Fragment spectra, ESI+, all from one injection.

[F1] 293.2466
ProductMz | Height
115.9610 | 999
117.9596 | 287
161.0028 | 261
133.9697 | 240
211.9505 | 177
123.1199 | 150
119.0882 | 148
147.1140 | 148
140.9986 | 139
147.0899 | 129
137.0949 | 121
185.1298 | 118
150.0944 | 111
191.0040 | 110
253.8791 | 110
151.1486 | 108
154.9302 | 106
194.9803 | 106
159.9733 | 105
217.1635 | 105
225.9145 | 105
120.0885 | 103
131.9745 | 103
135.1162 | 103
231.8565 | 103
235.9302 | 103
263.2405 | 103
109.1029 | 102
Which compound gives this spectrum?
Small ions: 109.1029 C8H13+. No confident formula. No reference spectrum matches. Retention time: 4.6 min.

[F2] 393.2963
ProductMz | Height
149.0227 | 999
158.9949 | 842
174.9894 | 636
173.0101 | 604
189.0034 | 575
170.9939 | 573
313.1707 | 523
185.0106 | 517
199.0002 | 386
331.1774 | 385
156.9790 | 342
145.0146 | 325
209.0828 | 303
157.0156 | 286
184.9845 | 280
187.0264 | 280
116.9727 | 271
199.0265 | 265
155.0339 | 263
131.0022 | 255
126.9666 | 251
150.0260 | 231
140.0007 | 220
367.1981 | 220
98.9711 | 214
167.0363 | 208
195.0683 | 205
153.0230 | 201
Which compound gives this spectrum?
Tentative composition C22H42NaO4+. This scan alone may not settle the call. Some main peaks are unassigned, so the spectrum may be mixed. Retention time: 7.1 min.

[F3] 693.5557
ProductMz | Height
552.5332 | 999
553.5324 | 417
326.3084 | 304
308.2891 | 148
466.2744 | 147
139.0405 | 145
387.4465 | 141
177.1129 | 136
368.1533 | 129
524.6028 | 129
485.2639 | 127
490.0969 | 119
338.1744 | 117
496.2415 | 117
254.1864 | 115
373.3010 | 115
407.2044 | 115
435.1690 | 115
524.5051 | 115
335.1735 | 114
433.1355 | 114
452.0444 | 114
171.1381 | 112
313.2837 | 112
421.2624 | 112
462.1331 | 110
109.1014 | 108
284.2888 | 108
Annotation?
Precursor loses C2H8NO4P to 552.5332. Ranked ion formulas (unconfirmed): C44H73N2O4+ 0.09. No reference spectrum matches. Retention time: 2.3 min.

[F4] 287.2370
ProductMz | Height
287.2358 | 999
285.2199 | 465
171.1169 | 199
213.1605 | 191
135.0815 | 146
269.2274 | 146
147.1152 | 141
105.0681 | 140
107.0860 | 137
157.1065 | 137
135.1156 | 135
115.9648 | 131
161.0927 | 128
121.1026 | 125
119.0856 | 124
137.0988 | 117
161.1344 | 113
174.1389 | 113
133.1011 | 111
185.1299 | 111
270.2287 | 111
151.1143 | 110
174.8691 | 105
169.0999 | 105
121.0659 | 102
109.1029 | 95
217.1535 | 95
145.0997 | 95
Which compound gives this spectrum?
The ion is C20H31O+. Retention time: 7.0 min.

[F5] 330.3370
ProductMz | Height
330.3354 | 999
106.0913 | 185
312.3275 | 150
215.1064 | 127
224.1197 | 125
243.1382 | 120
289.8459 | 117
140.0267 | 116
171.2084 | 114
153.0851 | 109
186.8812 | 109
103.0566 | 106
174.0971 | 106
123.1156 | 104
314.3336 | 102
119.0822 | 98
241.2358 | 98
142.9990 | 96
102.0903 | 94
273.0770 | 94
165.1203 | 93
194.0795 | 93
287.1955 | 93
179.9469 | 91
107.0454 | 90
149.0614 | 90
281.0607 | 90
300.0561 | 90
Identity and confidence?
Tentative composition C20H44NO2+. Retention time: 2.3 min.

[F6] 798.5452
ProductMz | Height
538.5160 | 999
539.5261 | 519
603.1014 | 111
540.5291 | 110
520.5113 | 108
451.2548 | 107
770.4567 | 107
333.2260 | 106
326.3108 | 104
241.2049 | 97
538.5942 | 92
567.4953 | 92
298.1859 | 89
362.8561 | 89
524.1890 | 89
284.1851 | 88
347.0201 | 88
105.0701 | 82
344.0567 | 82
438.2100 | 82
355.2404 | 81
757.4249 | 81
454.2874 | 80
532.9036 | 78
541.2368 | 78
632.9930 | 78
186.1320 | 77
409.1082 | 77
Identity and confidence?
A weak lead: PI-Cer 34:0;O3, C40H80NO12P, [M+H]+. Confidence 0.57. Retention time: 2.3 min.
Peak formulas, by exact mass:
  538.5942 C36H76NO+
  520.5113 C34H66NO2+
  333.2260 C17H33O6+
  298.1859 C12H28NO7+
  284.1851 C15H26NO4+
  105.0701 C8H9+

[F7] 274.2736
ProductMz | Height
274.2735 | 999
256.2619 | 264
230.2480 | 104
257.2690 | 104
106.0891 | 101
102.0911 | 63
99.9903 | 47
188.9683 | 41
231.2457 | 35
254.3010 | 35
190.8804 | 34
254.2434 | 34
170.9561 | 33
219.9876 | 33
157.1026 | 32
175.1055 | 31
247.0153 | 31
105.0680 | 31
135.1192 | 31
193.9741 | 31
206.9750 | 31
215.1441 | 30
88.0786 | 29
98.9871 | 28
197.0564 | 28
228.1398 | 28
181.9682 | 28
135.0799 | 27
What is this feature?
Tentative composition C16H36NO2+. Retention time: 2.0 min.

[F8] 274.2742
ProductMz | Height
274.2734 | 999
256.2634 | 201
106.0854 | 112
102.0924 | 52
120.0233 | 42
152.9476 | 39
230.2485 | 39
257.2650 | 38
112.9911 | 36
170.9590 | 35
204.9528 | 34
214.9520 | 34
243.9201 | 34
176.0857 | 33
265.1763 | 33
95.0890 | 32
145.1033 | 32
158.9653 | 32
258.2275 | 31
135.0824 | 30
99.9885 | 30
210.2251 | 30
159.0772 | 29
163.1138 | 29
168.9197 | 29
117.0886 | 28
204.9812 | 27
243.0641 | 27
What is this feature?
The ion is C16H36NO2+. Retention time: 6.0 min.

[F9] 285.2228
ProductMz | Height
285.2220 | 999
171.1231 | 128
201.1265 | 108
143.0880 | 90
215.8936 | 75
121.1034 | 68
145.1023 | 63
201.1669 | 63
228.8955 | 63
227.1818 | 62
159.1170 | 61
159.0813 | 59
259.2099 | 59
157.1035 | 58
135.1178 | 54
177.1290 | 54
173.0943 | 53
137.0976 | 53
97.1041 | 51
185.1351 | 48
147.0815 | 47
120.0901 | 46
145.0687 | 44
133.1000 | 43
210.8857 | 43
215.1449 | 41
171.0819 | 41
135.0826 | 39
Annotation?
The ion is C20H29O+. This scan alone may not settle the call. Retention time: 2.9 min.

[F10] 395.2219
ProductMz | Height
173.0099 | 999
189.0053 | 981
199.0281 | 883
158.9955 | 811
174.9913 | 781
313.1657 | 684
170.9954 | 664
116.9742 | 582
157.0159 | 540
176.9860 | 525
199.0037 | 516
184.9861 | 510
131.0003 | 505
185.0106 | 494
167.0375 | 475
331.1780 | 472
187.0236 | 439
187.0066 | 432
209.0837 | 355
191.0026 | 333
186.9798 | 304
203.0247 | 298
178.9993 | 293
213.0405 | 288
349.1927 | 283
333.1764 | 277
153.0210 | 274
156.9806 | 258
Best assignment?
Likely metal adduct ion. This scan alone may not settle the call. Confidence 0.64. Retention time: 3.1 min.

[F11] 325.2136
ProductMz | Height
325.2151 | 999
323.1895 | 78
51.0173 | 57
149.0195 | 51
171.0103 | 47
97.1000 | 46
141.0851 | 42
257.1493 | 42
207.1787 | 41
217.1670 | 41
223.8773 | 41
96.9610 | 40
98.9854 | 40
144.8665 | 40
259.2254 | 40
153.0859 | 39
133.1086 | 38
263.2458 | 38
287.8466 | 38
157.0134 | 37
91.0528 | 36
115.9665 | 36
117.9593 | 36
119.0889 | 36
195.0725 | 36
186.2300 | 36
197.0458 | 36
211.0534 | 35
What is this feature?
The ion is C20H30NaO2+. This ion alone may not settle the call. Retention time: 2.6 min.

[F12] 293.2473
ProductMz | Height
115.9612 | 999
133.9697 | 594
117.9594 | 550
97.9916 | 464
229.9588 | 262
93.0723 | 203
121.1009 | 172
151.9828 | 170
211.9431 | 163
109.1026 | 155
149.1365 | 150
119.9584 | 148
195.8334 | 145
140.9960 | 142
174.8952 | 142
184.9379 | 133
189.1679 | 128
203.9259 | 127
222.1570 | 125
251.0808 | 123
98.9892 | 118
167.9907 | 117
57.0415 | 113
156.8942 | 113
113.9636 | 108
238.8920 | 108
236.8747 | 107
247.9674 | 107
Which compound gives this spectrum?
Small ions: 109.1026 C8H13+. No confident formula. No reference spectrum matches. Retention time: 4.2 min.

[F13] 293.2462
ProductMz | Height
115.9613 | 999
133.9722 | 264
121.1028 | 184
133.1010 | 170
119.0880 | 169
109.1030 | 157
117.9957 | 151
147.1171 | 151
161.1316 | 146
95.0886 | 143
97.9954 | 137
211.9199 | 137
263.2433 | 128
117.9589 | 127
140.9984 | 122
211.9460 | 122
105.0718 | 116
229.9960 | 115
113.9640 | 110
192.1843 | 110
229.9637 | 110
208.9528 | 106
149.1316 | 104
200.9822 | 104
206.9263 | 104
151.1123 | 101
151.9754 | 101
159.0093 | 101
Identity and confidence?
Small ions: 121.1028 C9H13+, 109.1030 C8H13+. No confident formula. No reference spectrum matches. Retention time: 4.5 min.

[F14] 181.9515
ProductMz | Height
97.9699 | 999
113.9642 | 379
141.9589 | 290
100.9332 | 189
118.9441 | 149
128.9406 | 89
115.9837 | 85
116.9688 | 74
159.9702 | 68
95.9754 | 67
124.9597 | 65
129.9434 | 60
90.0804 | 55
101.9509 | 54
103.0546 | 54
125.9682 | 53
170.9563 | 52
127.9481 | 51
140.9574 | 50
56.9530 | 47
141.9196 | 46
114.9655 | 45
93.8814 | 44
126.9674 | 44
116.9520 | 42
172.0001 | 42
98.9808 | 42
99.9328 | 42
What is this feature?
Likely inorganic or metal-containing ion. Confidence 0.80. Retention time: 4.2 min.

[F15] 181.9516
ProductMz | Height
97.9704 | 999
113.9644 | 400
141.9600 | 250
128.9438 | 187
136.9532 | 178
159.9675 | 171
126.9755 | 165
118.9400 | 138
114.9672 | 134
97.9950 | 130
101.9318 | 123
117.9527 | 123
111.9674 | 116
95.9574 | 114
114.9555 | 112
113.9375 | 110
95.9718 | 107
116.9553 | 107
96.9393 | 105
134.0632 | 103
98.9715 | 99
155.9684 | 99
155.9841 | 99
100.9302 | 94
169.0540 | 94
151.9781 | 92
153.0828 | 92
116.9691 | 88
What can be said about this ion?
Likely inorganic or metal-containing ion. This scan alone may not settle the call. Confidence 0.77. Retention time: 3.9 min.

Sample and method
Sample origin: Homo sapiens
MS platform: maXis
Study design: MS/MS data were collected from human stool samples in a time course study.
Material: stool
Method: maXis instrument, MS/MS
Data set: Human Stool Study from Human Stool
